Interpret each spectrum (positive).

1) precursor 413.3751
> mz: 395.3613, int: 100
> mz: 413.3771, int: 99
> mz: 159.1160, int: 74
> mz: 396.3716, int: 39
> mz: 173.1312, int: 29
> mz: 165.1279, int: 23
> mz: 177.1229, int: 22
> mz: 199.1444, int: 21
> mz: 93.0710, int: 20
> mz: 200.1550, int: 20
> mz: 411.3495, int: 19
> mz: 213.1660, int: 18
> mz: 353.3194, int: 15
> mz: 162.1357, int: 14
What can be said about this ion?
The ion is C29H49O+. A better scan would help confirm this. RT 496 s.

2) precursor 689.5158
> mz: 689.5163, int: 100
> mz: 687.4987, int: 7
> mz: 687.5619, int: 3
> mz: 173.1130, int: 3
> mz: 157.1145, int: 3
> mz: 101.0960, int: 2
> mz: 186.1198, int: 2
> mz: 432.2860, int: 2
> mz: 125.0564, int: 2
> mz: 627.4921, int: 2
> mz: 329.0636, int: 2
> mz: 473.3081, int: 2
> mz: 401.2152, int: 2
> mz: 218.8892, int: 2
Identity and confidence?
Best ion formula, uncertain: C36H74NaO10+. This ion alone may not settle the call. RT 497 s.

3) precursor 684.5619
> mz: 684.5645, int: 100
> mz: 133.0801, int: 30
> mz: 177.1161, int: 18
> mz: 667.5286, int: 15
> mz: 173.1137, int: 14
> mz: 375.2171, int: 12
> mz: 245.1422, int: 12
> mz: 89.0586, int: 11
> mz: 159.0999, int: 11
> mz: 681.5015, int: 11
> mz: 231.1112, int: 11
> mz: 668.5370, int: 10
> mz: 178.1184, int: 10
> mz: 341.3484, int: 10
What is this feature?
Best ion formula, uncertain: C36H78NO10+. A better scan would help confirm this. RT 497 s.

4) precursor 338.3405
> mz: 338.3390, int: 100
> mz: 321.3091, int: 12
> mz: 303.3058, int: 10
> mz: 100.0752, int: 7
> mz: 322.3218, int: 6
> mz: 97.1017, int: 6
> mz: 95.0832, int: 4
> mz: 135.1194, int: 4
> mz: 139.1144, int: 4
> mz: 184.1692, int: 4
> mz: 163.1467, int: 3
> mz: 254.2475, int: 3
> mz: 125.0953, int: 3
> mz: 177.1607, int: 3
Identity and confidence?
The ion is C22H44NO+. RT 498 s.

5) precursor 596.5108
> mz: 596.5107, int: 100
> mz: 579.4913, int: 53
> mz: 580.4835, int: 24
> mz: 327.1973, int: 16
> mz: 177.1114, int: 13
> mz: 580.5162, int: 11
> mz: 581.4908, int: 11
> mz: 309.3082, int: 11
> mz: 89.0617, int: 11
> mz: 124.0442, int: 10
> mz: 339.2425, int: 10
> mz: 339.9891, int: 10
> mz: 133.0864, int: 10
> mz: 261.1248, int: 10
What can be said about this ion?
Best ion formula, uncertain: C32H70NO8+. A better scan would help confirm this. RT 500 s.

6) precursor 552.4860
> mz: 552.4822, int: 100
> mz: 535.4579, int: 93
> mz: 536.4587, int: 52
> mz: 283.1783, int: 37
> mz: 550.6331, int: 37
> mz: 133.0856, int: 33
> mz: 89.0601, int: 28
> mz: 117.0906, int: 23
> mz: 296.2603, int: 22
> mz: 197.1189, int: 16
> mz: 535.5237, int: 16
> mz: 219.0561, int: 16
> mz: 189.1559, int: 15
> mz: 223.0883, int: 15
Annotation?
Best ion formula, uncertain: C30H66NO7+. A better scan would help confirm this. RT 501 s.

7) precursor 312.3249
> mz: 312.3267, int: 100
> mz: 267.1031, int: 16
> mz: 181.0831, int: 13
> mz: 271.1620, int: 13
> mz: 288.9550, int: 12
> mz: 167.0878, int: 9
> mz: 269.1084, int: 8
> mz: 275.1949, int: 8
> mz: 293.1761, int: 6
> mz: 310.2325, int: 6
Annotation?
Best ion formula, uncertain: C20H42NO+. A better scan would help confirm this. RT 502 s.

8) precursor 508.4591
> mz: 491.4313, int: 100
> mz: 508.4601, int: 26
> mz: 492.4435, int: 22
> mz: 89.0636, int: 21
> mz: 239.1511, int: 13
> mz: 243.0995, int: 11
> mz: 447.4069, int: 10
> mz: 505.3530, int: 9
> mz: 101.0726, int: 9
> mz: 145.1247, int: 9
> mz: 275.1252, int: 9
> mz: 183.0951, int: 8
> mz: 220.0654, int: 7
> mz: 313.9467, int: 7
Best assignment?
C28H62NO6+; most likely C28H58O6 as [M+NH4]+. No structure assigned. A better scan would help confirm this. RT 502 s.
Possible structures for C28H58O6 [M+NH4]+ (probability): 2-[2-[2-[2-(2-octadecoxyethoxy)ethoxy]ethoxy]ethoxy]ethanol, CCCCCCCCCCCCCCCCCCOCCOCCOCCOCCOCCO (0.36) | other (0.64)
Assigned peaks: 491.4313 = C28H59O6+ | 508.4601 = C28H62NO6+ precursor

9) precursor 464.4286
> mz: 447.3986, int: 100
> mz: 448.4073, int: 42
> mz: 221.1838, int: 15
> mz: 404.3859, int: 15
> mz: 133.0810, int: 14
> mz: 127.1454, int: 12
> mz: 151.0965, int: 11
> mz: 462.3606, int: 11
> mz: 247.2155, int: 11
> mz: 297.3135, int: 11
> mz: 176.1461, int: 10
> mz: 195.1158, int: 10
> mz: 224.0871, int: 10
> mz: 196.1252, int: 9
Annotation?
Best ion formula, uncertain: C26H58NO5+. A better scan would help confirm this. RT 504 s.

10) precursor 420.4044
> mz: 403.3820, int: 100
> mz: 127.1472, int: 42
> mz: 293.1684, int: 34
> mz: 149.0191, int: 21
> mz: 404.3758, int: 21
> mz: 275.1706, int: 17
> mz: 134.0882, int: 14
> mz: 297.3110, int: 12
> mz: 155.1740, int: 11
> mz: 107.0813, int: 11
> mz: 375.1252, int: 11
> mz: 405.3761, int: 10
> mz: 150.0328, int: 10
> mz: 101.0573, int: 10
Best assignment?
Best ion formula, uncertain: C24H54NO4+. A better scan would help confirm this. RT 505 s.

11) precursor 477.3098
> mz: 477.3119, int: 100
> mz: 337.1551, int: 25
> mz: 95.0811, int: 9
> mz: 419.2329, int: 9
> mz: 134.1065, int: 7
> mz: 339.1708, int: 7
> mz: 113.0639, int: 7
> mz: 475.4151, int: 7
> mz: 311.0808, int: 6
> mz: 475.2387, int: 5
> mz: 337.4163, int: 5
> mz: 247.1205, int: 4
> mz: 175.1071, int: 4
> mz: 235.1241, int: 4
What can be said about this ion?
Best ion formula, uncertain: C26H47NaO4P+. A better scan would help confirm this. RT 510 s.

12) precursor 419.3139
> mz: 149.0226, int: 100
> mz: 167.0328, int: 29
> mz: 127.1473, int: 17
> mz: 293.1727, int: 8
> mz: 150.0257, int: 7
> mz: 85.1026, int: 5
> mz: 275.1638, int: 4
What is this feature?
[M+H]+ of C26H42O4; probably Diisononyl phthalate, CC(C)CCCCCCOC(=O)c1ccccc1C(=O)OCCCCCCC(C)C or a near isomer. Class: Benzene and substituted derivatives. RT 517 s.
Possible structures for C26H42O4 [M+H]+ (probability): Diisononyl phthalate, CC(C)CCCCCCOC(=O)c1ccccc1C(=O)OCCCCCCC(C)C (0.73) | Bis(3,5,5-trimethylhexyl) phthalate, CC(CCOC(=O)c1ccccc1C(=O)OCCC(C)CC(C)(C)C)CC(C)(C)C (0.08) | other (0.19)
Assigned peaks: 127.1473 = C9H19+ | 149.0226 = C8H5O3+ | 167.0328 = C8H7O4+ | 275.1638 = C17H23O3+ | 293.1727 = C17H25O4+

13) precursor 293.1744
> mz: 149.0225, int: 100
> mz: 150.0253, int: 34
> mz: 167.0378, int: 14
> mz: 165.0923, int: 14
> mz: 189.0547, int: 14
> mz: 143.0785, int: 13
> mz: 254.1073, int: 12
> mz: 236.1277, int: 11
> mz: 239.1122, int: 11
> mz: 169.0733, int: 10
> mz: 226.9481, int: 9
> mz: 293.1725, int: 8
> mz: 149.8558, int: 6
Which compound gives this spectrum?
Best ion formula, uncertain: C17H25O4+. RT 519 s.

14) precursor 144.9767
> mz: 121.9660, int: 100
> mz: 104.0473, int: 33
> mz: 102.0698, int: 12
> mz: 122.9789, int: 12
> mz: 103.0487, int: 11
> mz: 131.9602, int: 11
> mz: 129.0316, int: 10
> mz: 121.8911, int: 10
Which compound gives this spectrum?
Reads as inorganic or metal-containing ion. RT 524 s.

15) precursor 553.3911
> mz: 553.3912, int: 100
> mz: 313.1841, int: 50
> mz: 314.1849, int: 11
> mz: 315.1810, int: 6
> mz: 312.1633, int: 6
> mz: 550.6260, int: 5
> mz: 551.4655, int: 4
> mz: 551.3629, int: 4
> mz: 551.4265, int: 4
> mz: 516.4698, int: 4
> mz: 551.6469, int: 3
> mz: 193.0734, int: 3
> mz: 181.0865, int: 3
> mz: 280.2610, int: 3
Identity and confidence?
[M+Na]+ of C30H58O5S; a weak lead is CCCCCCCCCCCCOC(=O)CCSCCC(=O)OCCCCCCC(O)CCCCC or something close to it. This ion alone may not settle the call. RT 534 s.
Assigned peaks: 181.0865 = C10H13O3+ | 313.1841 = C17H29O3S+ | 553.3912 = C30H58NaO5S+ precursor

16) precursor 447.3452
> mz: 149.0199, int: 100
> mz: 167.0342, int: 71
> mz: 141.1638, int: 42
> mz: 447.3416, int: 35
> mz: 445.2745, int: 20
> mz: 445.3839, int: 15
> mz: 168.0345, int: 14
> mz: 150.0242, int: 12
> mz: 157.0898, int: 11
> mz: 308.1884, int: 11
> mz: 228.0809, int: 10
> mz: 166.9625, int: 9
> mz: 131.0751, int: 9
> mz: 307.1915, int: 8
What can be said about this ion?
Best ion formula, uncertain: C28H47O4+. A better scan would help confirm this. Some main peaks are unassigned, so the spectrum may be mixed. RT 535 s.

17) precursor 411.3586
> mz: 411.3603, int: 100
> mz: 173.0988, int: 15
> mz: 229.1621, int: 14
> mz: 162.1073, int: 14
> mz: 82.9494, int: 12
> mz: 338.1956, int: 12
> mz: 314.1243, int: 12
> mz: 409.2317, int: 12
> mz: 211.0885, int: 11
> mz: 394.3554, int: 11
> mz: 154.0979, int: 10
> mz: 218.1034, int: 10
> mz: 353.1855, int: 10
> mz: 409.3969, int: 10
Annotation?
Best ion formula, uncertain: C29H47O+. A better scan would help confirm this. RT 536 s.

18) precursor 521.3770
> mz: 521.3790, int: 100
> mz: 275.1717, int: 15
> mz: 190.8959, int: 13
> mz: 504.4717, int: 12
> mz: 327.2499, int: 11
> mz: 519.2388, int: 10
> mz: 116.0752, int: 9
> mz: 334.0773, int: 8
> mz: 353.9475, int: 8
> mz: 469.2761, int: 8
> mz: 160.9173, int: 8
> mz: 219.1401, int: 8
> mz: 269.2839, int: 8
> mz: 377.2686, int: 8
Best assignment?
Best ion formula, uncertain: C29H54NaO6+. A better scan would help confirm this. RT 539 s.

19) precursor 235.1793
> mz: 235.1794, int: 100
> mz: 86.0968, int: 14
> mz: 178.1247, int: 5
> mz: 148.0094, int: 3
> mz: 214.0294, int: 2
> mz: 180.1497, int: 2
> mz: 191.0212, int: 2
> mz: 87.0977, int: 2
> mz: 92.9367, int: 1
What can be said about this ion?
C14H23N2O+; most likely C14H22N2O as [M+H]+. No structure assigned. A better scan would help confirm this. RT 561 s.
Assigned peaks: 86.0968 = C5H12N+ | 235.1794 = C14H23N2O+ precursor

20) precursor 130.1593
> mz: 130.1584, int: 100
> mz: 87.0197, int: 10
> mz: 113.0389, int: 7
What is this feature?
Best ion formula, uncertain: C8H20N+. A better scan would help confirm this. RT 566 s.

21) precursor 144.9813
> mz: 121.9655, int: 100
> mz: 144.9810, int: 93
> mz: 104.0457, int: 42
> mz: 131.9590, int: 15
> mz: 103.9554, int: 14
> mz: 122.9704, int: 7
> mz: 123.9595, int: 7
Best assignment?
Best ion formula, uncertain: C2H7ClO3P+. A better scan would help confirm this. Some main peaks are unassigned, so the spectrum may be mixed. RT 575 s.

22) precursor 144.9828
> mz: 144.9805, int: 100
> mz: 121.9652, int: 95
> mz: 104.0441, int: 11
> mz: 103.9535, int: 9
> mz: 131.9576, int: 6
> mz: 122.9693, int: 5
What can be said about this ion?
Reads as inorganic or metal-containing ion. RT 579 s.

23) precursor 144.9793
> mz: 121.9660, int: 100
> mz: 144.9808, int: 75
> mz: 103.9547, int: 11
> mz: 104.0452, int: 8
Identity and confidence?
Reads as inorganic or metal-containing ion. RT 584 s.

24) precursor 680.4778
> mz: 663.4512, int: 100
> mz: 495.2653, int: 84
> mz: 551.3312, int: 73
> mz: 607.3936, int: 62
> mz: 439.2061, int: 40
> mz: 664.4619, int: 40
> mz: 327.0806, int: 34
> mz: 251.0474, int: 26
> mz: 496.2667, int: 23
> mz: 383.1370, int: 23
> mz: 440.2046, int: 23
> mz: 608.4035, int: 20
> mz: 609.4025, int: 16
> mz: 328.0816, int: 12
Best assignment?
Likely Tris(2,4-di-tert-butylphenyl)phosphate, CC(C)(C)c1ccc(OP(=O)(Oc2ccc(C(C)(C)C)cc2C(C)(C)C)Oc2ccc(C(C)(C)C)cc2C(C)(C)C)c(C(C)(C)C)c1 (C42H63O4P, [M+NH4]+). RT 589 s.
Possible structures for C42H63O4P [M+NH4]+ (probability): Tris(2,4-di-tert-butylphenyl)phosphate, CC(C)(C)c1ccc(OP(=O)(Oc2ccc(C(C)(C)C)cc2C(C)(C)C)Oc2ccc(C(C)(C)C)cc2C(C)(C)C)c(C(C)(C)C)c1 (0.82) | other (0.18)
Assigned peaks: 383.1370 = C22H24O4P+ | 495.2653 = C30H40O4P+ | 609.4025 = C38H58O4P+ | 663.4512 = C42H64O4P+ | 664.4619 = C42H65O4P+•

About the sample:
Organism: Homo sapiens
Acquired on: maXis
Preparation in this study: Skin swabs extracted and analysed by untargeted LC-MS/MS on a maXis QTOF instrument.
This injection: material: skin swab; clinical group: psoriasis
Title: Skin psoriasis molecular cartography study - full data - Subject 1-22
